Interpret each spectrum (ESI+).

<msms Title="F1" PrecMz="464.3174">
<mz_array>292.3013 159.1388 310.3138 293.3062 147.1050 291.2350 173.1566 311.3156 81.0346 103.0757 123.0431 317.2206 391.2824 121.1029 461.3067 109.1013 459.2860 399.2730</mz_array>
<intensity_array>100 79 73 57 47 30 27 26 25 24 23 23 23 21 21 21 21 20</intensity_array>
<label>"C20H38N+" "C9H19O2+" "" "" "C10H13N+•" "" "" "" "" "C5H11O2+" "C7H7O2+" "" "" "" "" "C8H13+" "" ""</label>
</msms>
Ion formula probably C23H47NO6P+. (p = 0.76). Retention time: 6.6 min.

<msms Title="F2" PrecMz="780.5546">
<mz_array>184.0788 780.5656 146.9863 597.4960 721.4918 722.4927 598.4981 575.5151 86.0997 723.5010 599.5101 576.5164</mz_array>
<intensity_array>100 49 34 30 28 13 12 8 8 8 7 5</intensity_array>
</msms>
Ion formula probably C44H79NO8P+. This scan alone may not settle the call. Retention time: 6.6 min.

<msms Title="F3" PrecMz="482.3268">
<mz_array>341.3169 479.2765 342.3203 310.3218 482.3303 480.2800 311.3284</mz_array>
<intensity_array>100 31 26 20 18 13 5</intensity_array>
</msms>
Ion formula probably C23H49NO7P+. Another ion of the same compound would help confirm this. Retention time: 6.7 min.

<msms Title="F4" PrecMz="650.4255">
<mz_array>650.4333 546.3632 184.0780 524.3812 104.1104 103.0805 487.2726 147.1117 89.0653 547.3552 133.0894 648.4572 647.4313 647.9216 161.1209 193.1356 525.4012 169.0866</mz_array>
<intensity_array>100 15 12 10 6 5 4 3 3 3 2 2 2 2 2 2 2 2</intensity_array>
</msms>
Fragments with one fitting formula: 169.0866 C9H13O3+, 147.1117 C6H15N2O2+. No confident formula. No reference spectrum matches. Retention time: 6.7 min.

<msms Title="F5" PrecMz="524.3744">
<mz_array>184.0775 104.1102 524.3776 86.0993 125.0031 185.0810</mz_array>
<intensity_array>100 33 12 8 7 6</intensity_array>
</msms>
Ion formula probably C26H55NO7P+. Another ion of the same compound would help confirm this. Retention time: 6.8 min.

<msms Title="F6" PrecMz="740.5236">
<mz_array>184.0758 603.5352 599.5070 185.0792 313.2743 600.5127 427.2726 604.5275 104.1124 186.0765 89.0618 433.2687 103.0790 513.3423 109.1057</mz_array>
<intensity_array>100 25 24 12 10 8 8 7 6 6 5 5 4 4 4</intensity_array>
<label>"C12H10NO+" "C39H71O4+" "" "" "C19H37O3+" "" "" "C38H70NO4+" "" "C8H12NO4+" "" "C22H42O6P+" "" "" ""</label>
</msms>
Ion formula probably C41H75NO8P+. Class: Glycerophospholipids. (p = 0.72). Retention time: 6.9 min.

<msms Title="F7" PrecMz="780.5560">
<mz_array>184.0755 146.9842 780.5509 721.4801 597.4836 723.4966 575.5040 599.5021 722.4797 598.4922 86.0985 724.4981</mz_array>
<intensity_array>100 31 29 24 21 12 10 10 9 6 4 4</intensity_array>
<label>"C12H10NO+" "C4H4O4P+" "" "C39H71NaO8P+ (C3H9N lost)" "" "" "" "" "" "" "" ""</label>
</msms>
Ion formula probably C42H80NNaO8P+. Class: Glycerophospholipids. (p = 0.62). Retention time: 7.1 min.

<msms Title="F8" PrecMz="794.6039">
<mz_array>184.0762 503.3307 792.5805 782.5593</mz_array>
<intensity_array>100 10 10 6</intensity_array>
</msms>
Ion formula probably C46H83NO7P+. What was isolated is the M+2 isotope of that ion. (p = 0.54). Retention time: 7.3 min.

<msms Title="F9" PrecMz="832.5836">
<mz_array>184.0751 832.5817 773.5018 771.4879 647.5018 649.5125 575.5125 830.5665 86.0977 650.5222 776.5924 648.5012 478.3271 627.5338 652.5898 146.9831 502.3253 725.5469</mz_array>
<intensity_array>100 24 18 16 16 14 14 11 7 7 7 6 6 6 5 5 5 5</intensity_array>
<label>"C12H10NO+" "C46H84NNaO8P+ (precursor)" "" "" "" "" "" "" "" "C37H74NNaO4P+" "" "" "" "" "" "C4H4O4P+" "C24H50NNaO6P+" ""</label>
</msms>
Ion formula probably C46H84NNaO8P+. This scan alone may not settle the call. (p = 0.57). Retention time: 7.7 min.

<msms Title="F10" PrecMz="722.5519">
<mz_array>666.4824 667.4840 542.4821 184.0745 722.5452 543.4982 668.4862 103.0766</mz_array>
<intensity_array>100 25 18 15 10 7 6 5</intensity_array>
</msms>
Precursor loses C4H8 to 666.4824, C6H12O6 to 542.4821. No confident formula. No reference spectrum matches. Retention time: 7.8 min.

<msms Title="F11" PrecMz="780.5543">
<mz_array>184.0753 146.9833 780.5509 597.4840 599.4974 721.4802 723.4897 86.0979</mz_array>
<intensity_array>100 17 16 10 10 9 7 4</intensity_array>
<label>"C12H10NO+" "C4H4O4P+" "C42H80NNaO8P+ (precursor)" "" "" "C39H71NaO8P+ (C3H9N lost)" "C39H73NaO8P+ (C3H7N lost)" ""</label>
</msms>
Ion formula probably C42H80NNaO8P+. Class: Glycerophospholipids. (p = 0.62). Retention time: 7.8 min.

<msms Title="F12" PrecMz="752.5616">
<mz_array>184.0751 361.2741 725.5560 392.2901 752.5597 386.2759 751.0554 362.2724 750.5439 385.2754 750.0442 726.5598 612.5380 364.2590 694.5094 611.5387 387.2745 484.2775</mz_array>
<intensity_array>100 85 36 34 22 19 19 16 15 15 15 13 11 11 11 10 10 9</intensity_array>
<label>"C12H10NO+" "C23H37O3+" "" "C20H43NO4P+" "C43H79NO7P+ (precursor)" "" "" "" "" "" "" "" "" "C18H39NO4P+" "" "C41H71O3+" "" ""</label>
</msms>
Ion formula probably C43H79NO7P+. (p = 0.59). Retention time: 7.8 min.

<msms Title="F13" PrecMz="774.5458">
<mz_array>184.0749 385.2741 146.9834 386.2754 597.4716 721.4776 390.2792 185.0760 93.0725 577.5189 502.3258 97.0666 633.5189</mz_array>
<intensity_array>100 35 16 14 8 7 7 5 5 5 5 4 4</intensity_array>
<label>"C12H10NO+" "C25H37O3+" "C4H4O4P+" "" "" "" "C27H36NO+" "" "" "C37H69O4+" "C26H49NO6P+" "" ""</label>
</msms>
Ion formula probably C45H77NO7P+. Class: Glycerophospholipids. This scan alone may not settle the call. (p = 0.82). Retention time: 8.0 min.

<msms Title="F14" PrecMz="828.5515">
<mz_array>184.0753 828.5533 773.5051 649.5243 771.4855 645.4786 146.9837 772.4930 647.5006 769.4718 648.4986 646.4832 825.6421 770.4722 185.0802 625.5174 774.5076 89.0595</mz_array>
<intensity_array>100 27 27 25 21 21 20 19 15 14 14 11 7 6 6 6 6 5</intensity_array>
<label>"C12H10NO+" "C46H80NNaO8P+ (precursor)" "C43H75NaO8P+ (C3H5N lost)" "" "" "" "C4H4O4P+" "C42H72NNaO8P+ (C4H8 lost)" "" "" "" "" "" "" "" "" "" ""</label>
</msms>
Ion formula probably C46H80NNaO8P+. (p = 0.54). Retention time: 8.0 min.

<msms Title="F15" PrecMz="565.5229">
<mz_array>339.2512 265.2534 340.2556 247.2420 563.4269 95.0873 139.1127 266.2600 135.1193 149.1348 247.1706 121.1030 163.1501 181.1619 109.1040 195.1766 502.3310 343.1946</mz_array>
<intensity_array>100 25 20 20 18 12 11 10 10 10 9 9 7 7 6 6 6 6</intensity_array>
<label>"C20H35O4+" "C18H33O+" "" "C18H31+" "" "" "C9H15O+" "" "" "" "C16H23O2+" "" "" "" "" "" "" ""</label>
</msms>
Ion formula probably C36H69O4+. (p = 0.67). Retention time: 8.2 min.

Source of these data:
Species: Homo sapiens
MS platform: maXis
Study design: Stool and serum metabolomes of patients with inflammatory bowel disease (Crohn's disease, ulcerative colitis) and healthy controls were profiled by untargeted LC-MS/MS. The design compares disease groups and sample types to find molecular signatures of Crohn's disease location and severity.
Clinical group: inflammatory bowel disease
Material: blood serum
Data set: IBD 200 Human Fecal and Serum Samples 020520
